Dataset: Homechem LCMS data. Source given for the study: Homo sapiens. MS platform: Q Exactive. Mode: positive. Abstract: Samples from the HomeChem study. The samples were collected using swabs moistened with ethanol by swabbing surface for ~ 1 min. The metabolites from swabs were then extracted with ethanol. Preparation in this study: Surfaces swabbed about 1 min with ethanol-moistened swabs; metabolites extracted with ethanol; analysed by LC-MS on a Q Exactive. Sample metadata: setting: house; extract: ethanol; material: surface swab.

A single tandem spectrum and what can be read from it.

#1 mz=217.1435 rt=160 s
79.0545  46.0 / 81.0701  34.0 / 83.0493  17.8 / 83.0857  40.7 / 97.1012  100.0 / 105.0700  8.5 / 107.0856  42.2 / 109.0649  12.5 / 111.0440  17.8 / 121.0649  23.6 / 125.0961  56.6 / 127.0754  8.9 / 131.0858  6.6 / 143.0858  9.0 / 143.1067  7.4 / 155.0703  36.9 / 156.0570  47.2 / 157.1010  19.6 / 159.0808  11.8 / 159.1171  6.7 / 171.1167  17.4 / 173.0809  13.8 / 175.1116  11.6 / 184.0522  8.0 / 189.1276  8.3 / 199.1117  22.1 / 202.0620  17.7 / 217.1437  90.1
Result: A weak lead: MG 8:1, C11H20O4, [M+H]+. Estimated probability 0.50.
Assigned peaks: 217.1437: C11H21O4+ (precursor); 173.0809: C8H13O4+; 155.0703: C8H11O3+; 143.1067: C8H15O2+; 131.0858: C10H11+; 127.0754: C7H11O2+; 121.0649: C8H9O+; 111.0440: C6H7O2+; 109.0649: C7H9O+; 107.0856: C8H11+; 105.0700: C8H9+; 97.1012: C7H13+; 83.0857: C6H11+; 83.0493: C5H7O+; 81.0701: C6H9+; 79.0545: C6H7+
